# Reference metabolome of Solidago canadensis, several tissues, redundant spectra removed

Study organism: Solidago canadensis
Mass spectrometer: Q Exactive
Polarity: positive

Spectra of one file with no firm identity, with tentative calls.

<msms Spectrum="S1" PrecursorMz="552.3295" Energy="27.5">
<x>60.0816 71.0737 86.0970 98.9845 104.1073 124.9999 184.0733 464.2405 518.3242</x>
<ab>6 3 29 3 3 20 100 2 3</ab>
<ann>"C3H10N+" "" "C5H12N+" "" "" "C2H6O4P+" "C5H15NO4P+" "" ""</ann>
</msms>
Tentatively the lipid PC 18:1;O (C26H50NO9P, [M+H]+). (p = 0.73)

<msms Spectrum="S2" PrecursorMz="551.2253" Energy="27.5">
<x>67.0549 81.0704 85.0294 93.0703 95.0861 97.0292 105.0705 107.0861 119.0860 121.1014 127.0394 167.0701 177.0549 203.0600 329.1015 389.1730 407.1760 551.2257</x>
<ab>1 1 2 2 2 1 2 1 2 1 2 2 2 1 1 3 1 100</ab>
<ann>"C5H7+" "C6H9+" "C4H5O2+" "C7H9+" "C7H11+" "C5H5O2+" "C8H9+" "C8H11+" "C9H11+" "C9H13+" "C6H7O3+" "C9H11O3+" "C10H9O3+" "" "C16H18NaO6+" "C23H26NaO4+ loss of C6H10O5" "" "C29H36NaO9+ (precursor)"</ann>
</msms>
Tentative composition C29H36NaO9+. (p = 0.57)

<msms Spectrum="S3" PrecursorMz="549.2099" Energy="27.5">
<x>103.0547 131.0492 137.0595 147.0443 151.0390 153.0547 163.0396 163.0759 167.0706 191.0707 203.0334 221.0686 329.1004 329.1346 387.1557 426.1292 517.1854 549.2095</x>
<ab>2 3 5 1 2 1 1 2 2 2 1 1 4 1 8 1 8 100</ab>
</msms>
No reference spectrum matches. No formula scored well. Losses from the precursor: CH4O to 517.1854. Small ions: 153.0547 C8H9O3+, 103.0547 C8H7+.

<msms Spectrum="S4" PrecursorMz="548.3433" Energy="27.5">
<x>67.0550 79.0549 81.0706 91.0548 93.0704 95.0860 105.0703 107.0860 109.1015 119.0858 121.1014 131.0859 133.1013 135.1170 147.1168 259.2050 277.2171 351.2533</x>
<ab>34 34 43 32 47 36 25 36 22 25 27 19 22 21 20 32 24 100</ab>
<ann>"C5H7+" "C6H7+" "C6H9+" "C7H7+" "C7H9+" "C7H11+" "C8H9+" "C8H11+" "C8H13+" "C9H11+" "C9H13+" "C10H11+" "C10H13+" "C10H15+" "C11H15+" "" "C18H29O2+" "C21H35O4+ loss of C6H15NO6"</ann>
</msms>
Tentatively the lipid MGMG 18:3;O (C27H46O10, [M+NH4]+). (p = 0.55)

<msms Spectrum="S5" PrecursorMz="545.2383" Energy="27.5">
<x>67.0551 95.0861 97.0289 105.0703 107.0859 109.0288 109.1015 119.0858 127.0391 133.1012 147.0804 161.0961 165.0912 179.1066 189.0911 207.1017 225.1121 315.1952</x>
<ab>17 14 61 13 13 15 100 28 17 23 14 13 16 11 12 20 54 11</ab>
<ann>"C5H7+" "C7H11+" "C5H5O2+" "C8H9+" "C8H11+" "C6H5O2+" "C8H13+" "C9H11+" "C6H7O3+" "C10H13+" "C10H11O+" "C11H13O+" "C10H13O2+" "C11H15O2+" "C12H13O2+" "C12H15O3+" "C12H17O4+" "C20H27O3+"</ann>
</msms>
Tentative composition C29H37O10+. (p = 0.78)

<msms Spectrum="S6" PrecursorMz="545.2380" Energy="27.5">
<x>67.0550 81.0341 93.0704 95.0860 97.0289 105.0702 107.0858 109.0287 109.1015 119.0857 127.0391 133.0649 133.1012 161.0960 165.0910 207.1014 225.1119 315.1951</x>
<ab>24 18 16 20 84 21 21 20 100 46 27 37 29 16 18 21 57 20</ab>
<ann>"C5H7+" "C5H5O+" "C7H9+" "C7H11+" "C5H5O2+" "C8H9+" "C8H11+" "C6H5O2+" "C8H13+" "C9H11+" "C6H7O3+" "C9H9O+" "C10H13+" "C11H13O+" "C10H13O2+" "C12H15O3+" "C12H17O4+" "C20H27O3+"</ann>
</msms>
Tentative composition C29H37O10+. (p = 0.78)

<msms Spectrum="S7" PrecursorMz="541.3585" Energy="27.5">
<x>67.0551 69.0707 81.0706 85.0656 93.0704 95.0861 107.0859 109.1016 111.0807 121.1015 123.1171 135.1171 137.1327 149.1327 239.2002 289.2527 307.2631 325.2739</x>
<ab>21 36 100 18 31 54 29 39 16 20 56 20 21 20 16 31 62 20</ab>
<ann>"C5H7+" "C5H9+" "C6H9+" "C5H9O+" "C7H9+" "C7H11+" "C8H11+" "C8H13+" "C7H11O+" "C9H13+" "C9H15+" "C10H15+" "C10H17+" "C11H17+" "C15H27O2+" "C20H33O+" "" ""</ann>
</msms>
Tentative composition C26H53O11+. (p = 0.63)

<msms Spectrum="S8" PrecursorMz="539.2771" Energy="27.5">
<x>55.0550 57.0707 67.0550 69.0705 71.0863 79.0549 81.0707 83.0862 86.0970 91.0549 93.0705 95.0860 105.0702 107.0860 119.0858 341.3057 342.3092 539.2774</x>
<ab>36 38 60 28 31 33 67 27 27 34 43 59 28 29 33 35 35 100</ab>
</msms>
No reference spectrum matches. No formula scored well. Small ions: 119.0858 C9H11+, 107.0860 C8H11+, 105.0702 C8H9+, 95.0860 C7H11+, 93.0705 C7H9+, 91.0549 C7H7+, 86.0970 C5H12N+, 83.0862 C6H11+, 79.0549 C6H7+, 71.0863 C5H11+, 69.0705 C5H9+, 67.0550 C5H7+. Possible markers: 91.0549 (benzyl or tropylium).

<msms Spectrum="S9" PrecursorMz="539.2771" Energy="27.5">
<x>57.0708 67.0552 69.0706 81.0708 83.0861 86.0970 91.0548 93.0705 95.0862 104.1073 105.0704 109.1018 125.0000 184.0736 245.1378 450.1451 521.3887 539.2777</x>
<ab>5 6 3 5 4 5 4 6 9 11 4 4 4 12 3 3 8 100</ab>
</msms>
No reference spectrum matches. No formula scored well. Small ions: 109.1018 C8H13+, 105.0704 C8H9+, 104.1073 C5H14NO+, 95.0862 C7H11+, 93.0705 C7H9+, 91.0548 C7H7+, 86.0970 C5H12N+, 83.0861 C6H11+, 69.0706 C5H9+. Possible markers: 104.1073 (choline), 91.0548 (benzyl or tropylium).

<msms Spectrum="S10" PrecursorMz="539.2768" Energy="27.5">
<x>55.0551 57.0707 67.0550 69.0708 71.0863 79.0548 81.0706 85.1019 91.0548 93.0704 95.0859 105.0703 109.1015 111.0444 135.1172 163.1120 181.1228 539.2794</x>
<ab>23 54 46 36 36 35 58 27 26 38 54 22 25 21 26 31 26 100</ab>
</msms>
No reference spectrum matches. No formula scored well. Small ions: 163.1120 C11H15O+, 135.1172 C10H15+, 111.0444 C6H7O2+, 109.1015 C8H13+, 105.0703 C8H9+, 95.0859 C7H11+, 93.0704 C7H9+, 91.0548 C7H7+, 85.1019 C6H13+, 81.0706 C6H9+, 79.0548 C6H7+, 71.0863 C5H11+. Possible markers: 91.0548 (benzyl or tropylium).

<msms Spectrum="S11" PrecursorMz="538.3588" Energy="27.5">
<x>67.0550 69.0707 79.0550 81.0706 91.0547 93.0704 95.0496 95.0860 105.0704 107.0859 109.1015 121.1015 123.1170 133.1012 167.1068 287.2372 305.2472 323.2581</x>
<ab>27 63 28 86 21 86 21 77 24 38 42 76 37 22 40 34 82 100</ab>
<ann>"C5H7+" "C5H9+" "C6H7+" "C6H9+" "C7H7+" "C7H9+" "C6H7O+" "C7H11+" "C8H9+" "C8H11+" "C8H13+" "C9H13+" "C9H15+" "C10H13+" "C10H15O2+" "C20H31O+" "" ""</ann>
</msms>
Ion C26H52NO10+, likely [M+NH4]+ of C26H48O10; structure open. (p = 0.87)

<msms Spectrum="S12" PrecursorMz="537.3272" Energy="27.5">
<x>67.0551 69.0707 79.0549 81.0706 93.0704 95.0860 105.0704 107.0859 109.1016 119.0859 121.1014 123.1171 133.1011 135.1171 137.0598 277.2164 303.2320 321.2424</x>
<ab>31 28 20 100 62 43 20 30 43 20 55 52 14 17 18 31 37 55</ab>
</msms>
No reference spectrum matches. No formula scored well. Small ions: 135.1171 C10H15+, 133.1011 C10H13+, 123.1171 C9H15+, 121.1014 C9H13+, 119.0859 C9H11+, 109.1016 C8H13+, 107.0859 C8H11+, 105.0704 C8H9+, 95.0860 C7H11+, 93.0704 C7H9+, 81.0706 C6H9+, 79.0549 C6H7+.

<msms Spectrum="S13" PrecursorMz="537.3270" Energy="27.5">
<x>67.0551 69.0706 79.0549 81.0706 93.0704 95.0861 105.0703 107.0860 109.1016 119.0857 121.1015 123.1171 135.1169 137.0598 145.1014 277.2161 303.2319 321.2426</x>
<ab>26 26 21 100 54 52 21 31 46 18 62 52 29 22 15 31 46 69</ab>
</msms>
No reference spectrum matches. No formula scored well. Small ions: 145.1014 C11H13+, 135.1169 C10H15+, 123.1171 C9H15+, 121.1015 C9H13+, 119.0857 C9H11+, 109.1016 C8H13+, 107.0860 C8H11+, 105.0703 C8H9+, 95.0861 C7H11+, 93.0704 C7H9+, 81.0706 C6H9+, 79.0549 C6H7+, 69.0706 C5H9+.

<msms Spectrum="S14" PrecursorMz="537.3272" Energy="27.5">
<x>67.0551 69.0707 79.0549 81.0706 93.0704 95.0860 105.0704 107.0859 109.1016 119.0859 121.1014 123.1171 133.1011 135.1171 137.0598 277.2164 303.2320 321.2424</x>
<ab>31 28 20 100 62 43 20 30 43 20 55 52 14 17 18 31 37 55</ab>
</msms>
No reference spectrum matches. No formula scored well. Small ions: 135.1171 C10H15+, 133.1011 C10H13+, 123.1171 C9H15+, 121.1014 C9H13+, 119.0859 C9H11+, 109.1016 C8H13+, 107.0859 C8H11+, 105.0704 C8H9+, 95.0860 C7H11+, 93.0704 C7H9+, 81.0706 C6H9+, 79.0549 C6H7+.

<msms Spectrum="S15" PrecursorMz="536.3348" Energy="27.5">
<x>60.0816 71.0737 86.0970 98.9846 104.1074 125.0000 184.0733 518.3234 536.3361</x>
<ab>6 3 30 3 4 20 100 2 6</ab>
<ann>"C3H10N+" "" "C5H12N+" "" "C5H14NO+" "C2H6O4P+" "C5H15NO4P+" "" "C26H51NO8P+ (precursor)"</ann>
</msms>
Ion C26H51NO8P+, likely [M+H]+ of C26H50NO8P; structure open. (p = 0.97)

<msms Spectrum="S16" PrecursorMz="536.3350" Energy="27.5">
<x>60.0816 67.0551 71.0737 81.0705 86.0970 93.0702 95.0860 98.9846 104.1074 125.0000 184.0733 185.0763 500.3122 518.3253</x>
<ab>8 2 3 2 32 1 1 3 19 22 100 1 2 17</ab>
<ann>"C3H10N+" "" "" "" "C5H12N+" "" "" "" "C5H14NO+" "C2H6O4P+" "C5H15NO4P+" "" "" "C26H49NO7P+ loss of H2O"</ann>
</msms>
Ion C26H51NO8P+, likely [M+H]+ of C26H50NO8P; structure open. Class: Glycerophospholipids. (p = 0.98)

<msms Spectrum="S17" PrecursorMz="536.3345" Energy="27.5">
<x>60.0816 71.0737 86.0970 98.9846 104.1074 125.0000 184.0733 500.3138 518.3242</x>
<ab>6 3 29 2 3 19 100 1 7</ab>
<ann>"C3H10N+" "" "C5H12N+" "" "" "C2H6O4P+" "C5H15NO4P+" "" "C26H49NO7P+ loss of H2O"</ann>
</msms>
Ion C26H51NO8P+, likely [M+H]+ of C26H50NO8P; structure open. (p = 0.97)

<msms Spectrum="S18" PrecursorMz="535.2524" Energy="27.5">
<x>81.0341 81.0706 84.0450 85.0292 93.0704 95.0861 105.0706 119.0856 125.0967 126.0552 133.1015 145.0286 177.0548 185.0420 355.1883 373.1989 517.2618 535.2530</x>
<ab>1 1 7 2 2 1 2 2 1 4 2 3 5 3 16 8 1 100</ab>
<ann>"C5H5O+" "C6H9+" "" "C4H5O2+" "C7H9+" "C7H11+" "C8H9+" "C9H11+" "C8H13O+" "" "C10H13+" "C9H5O2+" "C10H9O3+" "C6H10NaO5+" "C20H28NaO4+ loss of C6H12O6" "C20H30NaO5+ loss of C6H10O5" "" "C26H40NaO10+ (precursor)"</ann>
</msms>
Tentative composition C26H40NaO10+. (p = 0.60)

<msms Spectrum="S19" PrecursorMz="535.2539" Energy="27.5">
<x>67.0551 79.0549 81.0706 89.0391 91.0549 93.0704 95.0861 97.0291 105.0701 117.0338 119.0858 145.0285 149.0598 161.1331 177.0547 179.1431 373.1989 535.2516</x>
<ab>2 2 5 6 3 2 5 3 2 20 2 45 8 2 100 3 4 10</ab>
<ann>"" "" "C6H9+" "C7H5+" "" "" "C7H11+" "" "" "C8H5O+" "" "C9H5O2+" "C9H9O2+" "" "C10H9O3+" "" "" "C28H39O10+ (precursor)"</ann>
</msms>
Tentative composition C28H39O10+. (p = 0.63)

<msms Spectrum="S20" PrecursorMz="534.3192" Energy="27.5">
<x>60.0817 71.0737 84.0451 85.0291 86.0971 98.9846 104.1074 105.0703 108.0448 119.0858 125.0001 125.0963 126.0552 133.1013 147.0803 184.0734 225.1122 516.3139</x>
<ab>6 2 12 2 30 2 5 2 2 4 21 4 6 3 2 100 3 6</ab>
<ann>"C3H10N+" "" "C4H6NO+" "" "C5H12N+" "" "C5H14NO+" "" "" "C9H11+" "C2H6O4P+" "C8H13O+" "C6H8NO2+" "" "" "C5H15NO4P+" "" ""</ann>
</msms>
Tentatively the lipid PC 18:2 (C26H48NO8P, [M+H]+). (p = 0.70)

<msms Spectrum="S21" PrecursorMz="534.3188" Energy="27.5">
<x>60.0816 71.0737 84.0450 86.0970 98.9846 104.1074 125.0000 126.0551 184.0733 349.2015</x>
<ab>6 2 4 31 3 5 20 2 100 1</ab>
<ann>"C3H10N+" "" "" "C5H12N+" "" "C5H14NO+" "C2H6O4P+" "" "C5H15NO4P+" ""</ann>
</msms>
Likely the lipid PC 18:2 (C26H48NO8P, [M+H]+). (p = 0.72)

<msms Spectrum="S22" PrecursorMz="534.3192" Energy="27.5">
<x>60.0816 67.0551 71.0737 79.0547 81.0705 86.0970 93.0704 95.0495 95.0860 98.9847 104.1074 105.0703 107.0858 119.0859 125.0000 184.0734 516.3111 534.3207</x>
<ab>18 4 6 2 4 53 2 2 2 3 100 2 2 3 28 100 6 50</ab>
<ann>"C3H10N+" "C5H7+" "" "" "C6H9+" "C5H12N+" "" "" "" "" "C5H14NO+" "" "" "" "C2H6O4P+" "C5H15NO4P+" "C26H47NO7P+ loss of H2O" "C26H49NO8P+ (precursor)"</ann>
</msms>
Likely the lipid PC 18:2 (C26H48NO8P, [M+H]+). (p = 0.86)

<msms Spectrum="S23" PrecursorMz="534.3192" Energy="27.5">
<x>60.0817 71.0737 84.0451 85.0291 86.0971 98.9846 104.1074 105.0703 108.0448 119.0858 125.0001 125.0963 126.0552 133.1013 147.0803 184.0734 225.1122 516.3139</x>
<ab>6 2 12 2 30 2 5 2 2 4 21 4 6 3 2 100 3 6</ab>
<ann>"C3H10N+" "" "C4H6NO+" "" "C5H12N+" "" "C5H14NO+" "" "" "C9H11+" "C2H6O4P+" "C8H13O+" "C6H8NO2+" "" "" "C5H15NO4P+" "" ""</ann>
</msms>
Tentatively the lipid PC 18:2 (C26H48NO8P, [M+H]+). (p = 0.70)

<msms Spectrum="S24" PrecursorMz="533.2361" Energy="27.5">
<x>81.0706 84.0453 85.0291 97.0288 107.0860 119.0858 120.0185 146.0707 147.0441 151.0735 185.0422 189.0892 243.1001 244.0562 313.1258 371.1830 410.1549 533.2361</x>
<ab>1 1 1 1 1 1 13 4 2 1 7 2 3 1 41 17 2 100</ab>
<ann>"" "" "" "" "" "" "" "" "C9H7O2+" "" "C6H10NaO5+" "C10H14NaO2+" "C13H16NaO3+" "" "C13H22NaO7+" "C20H28NaO5+ loss of C6H10O5" "" "C26H38NaO10+ (precursor)"</ann>
</msms>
Tentative composition C26H38NaO10+. (p = 0.51)

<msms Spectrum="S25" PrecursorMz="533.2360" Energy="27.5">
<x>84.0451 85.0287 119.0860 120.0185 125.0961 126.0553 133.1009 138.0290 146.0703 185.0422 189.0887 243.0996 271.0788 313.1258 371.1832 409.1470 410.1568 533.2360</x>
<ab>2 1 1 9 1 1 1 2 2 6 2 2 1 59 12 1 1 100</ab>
<ann>"" "" "" "" "" "" "" "" "" "C6H10NaO5+" "" "C13H16NaO3+" "" "C13H22NaO7+" "C20H28NaO5+ loss of C6H10O5" "" "" "C26H38NaO10+ (precursor)"</ann>
</msms>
Tentative composition C26H38NaO10+. (p = 0.51)
